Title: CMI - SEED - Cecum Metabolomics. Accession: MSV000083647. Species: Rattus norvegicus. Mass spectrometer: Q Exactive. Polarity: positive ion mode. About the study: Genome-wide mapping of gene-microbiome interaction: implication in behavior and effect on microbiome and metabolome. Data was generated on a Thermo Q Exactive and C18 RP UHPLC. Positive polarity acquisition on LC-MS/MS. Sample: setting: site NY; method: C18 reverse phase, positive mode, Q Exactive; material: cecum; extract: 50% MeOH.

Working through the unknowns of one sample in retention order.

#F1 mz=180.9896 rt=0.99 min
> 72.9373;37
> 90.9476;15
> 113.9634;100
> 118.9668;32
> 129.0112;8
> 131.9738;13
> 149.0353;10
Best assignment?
Reads as inorganic or metal-containing ion. Estimated probability 0.65.

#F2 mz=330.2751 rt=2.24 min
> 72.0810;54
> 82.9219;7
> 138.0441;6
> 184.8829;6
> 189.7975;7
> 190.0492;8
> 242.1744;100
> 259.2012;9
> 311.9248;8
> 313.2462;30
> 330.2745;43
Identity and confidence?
Candidate ion formulas, none certain: C17H36N3O3+, score 0.82. The first would be C17H35N3O3 as [M+H]+. If C17H36N3O3+: peaks explained: 259.2012 C13H27N2O3+, 242.1744 C13H24NO3+, 72.0810 C4H10N+.

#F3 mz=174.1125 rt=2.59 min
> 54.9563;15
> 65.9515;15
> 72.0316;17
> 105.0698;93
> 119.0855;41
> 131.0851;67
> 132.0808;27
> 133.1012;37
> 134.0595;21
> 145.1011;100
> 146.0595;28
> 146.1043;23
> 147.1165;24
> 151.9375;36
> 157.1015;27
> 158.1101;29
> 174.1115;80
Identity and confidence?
Unassigned.

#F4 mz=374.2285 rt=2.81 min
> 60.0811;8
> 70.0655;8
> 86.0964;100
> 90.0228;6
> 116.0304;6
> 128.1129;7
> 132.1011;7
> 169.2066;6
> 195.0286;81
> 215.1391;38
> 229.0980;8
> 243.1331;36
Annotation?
Ion C17H32N3O6+, likely [M+H]+ of C17H31N3O6; structure open. This scan alone may not settle the call. Estimated probability 0.88.
Peaks: 60.0811 = C3H10N+; 70.0655 = C4H8N+; 86.0964 = C5H12N+; 132.1011 = C6H14NO2+; 195.0286 = C9H7O5+; 215.1391 = C10H19N2O3+; 243.1331 = C11H19N2O4+

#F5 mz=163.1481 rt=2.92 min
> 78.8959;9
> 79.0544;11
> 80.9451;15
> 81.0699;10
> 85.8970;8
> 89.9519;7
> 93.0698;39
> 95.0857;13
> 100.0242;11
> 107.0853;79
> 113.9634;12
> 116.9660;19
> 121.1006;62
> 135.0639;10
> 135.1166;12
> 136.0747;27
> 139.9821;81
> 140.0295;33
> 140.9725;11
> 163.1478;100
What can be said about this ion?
The ion is C12H19+. This scan alone may not settle the call.

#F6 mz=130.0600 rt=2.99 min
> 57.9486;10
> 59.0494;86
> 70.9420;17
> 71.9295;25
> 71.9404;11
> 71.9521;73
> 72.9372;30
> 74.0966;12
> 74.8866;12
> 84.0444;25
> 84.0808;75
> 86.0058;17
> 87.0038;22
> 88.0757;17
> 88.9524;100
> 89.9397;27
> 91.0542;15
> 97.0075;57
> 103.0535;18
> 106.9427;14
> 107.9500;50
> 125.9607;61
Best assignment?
Low-mass fragments fit 84.0444 C4H6NO+, 59.0494 C3H7O+. Commonly read as 84.0444 (glutamate or glutamine fragment), though other structures fit.

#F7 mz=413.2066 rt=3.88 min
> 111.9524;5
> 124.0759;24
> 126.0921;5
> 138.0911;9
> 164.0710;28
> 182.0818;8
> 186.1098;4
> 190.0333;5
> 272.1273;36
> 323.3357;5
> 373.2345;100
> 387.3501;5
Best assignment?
Low-mass fragments fit 138.0911 C8H12NO+, 124.0759 C7H10NO+.

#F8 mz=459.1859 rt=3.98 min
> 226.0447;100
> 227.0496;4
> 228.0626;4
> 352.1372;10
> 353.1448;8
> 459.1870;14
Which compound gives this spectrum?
Candidate ion formulas, none certain: C22H27N4O7+, score 0.27.
